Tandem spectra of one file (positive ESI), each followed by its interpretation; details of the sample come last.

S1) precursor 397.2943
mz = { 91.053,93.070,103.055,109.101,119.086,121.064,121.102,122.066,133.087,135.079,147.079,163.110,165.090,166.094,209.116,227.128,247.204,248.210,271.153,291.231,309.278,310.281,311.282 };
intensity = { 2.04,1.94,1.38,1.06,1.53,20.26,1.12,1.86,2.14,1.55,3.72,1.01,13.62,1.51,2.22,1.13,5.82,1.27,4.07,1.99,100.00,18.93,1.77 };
annotation = ["","","","","","C8H9O+","","","","","","","C10H13O2+","","","","C17H27O+ (loss of C6H14O4)","","C14H23O5+ (loss of C9H18)","","C20H37O2+ (loss of C3H4O3)","",""]
Best ion formula, uncertain: C23H41O5+. Estimated probability 0.65. It comes off at 508 s.
Structure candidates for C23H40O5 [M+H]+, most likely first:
- nonoxynol 4, CCCCCCCCCc1ccc(OCCOCCOCCOCCO)cc1 0.50
- none of these 0.50

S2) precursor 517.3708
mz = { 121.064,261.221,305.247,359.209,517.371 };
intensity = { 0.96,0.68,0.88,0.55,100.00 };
Tentatively Dodecylheptaglycol, CCCCCCCCCCCCOCCOCCOCCOCCOCCOCCOCCO or a related isomer (C26H54O8, [M+Na]+). Likely class: Organooxygen compounds. Another ion of the same compound would help confirm this. Estimated probability 0.59. It comes off at 520 s.

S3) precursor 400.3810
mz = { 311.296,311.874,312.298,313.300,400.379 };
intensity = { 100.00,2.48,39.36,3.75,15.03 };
annotation = ["C20H39O2+ (loss of C4H11NO)","","","","C24H50NO3+ precursor"]
Tentatively 2-hydroxyethyl-dimethyl-(2-octadecanoyloxyethyl)azanium, CCCCCCCCCCCCCCCCCC(=O)OCC[N+](C)(C)CCO or a related isomer (C24H50NO3, [M]+). Estimated probability 0.59. It comes off at 541 s.
Structure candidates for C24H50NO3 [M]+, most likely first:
- 2-hydroxyethyl-dimethyl-(2-octadecanoyloxyethyl)azanium, CCCCCCCCCCCCCCCCCC(=O)OCC[N+](C)(C)CCO 0.59
- none of these 0.41

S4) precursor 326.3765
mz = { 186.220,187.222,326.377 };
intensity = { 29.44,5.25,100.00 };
annotation = ["C12H28N+ (loss of C10H20)","","C22H48N+ precursor"]
Didecyl-dimethylammonium, CCCCCCCCCC[N+](C)(C)CCCCCCCCCC or a close isomer (C22H48N, [M]+). Estimated probability 0.96. It comes off at 528 s.
Structure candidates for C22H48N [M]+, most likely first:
- Didecyl-dimethylammonium, CCCCCCCCCC[N+](C)(C)CCCCCCCCCC 0.96
- none of these 0.04

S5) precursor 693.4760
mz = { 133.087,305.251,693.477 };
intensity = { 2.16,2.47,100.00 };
Best ion formula, uncertain: C34H70NaO12+. Another ion of the same compound would help confirm this. It comes off at 513 s.

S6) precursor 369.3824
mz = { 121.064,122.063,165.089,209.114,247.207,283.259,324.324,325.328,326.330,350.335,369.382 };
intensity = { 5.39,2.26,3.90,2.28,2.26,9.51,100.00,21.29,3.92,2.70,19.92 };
annotation = ["","","","","","","C21H42NO+ (loss of C2H7N)","","","","C23H49N2O+ precursor"]
[M+H]+ of C23H48N2O; probably Stearamidopropyl dimethylamine, CCCCCCCCCCCCCCCCCC(=O)NCCCN(C)C or a near isomer. Estimated probability 0.80. It comes off at 517 s.
Structure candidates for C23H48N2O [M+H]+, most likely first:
- Stearamidopropyl dimethylamine, CCCCCCCCCCCCCCCCCC(=O)NCCCN(C)C 0.80
- none of these 0.20

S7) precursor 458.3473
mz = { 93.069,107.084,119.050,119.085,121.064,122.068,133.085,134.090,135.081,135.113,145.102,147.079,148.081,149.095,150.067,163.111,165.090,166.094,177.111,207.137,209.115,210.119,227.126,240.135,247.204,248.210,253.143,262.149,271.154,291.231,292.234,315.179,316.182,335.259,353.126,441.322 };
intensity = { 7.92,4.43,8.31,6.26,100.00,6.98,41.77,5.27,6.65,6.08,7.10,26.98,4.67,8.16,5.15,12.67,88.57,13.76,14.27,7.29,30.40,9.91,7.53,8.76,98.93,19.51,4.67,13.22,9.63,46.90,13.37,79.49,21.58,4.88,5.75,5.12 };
annotation = ["C7H9+","C8H11+","C8H7O+","C9H11+","C8H9O+","","","","C9H11O+","","C11H13+","C10H11O+","","C10H13O+","","C11H15O+","C10H13O2+","","","C13H19O2+","C12H17O3+","","C12H19O4+","","C17H27O+","","","","C14H23O5+ (loss of C11H25NO)","","","C16H27O6+ (loss of C9H21N)","","","","C25H45O6+ (loss of NH3)"]
Best ion formula, uncertain: C25H48NO6+. Another ion of the same compound would help confirm this. Estimated probability 0.82. It comes off at 508 s.

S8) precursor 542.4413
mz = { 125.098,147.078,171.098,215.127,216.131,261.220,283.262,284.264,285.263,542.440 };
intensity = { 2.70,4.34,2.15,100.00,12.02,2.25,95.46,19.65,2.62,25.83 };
annotation = ["","","","C11H19O4+","","","C18H35O2+","","","C31H60NO6+ precursor"]
Best ion formula, uncertain: C31H60NO6+. Estimated probability 0.67. It comes off at 532 s.
Structure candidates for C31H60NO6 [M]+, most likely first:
- CCCCCCCCCCCCCCCC(=O)OCC[N+](C)(C)CCOC(=O)CCCCCCCC(=O)O (in silico) 0.15
- none of these 0.85

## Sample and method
Source given for the study: Homo sapiens
Instrument: maXis
Preparation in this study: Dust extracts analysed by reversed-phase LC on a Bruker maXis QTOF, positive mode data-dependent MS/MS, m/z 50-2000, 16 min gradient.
Material: child mattress dust
Health: no asthma
Dataset: Mattress Dust
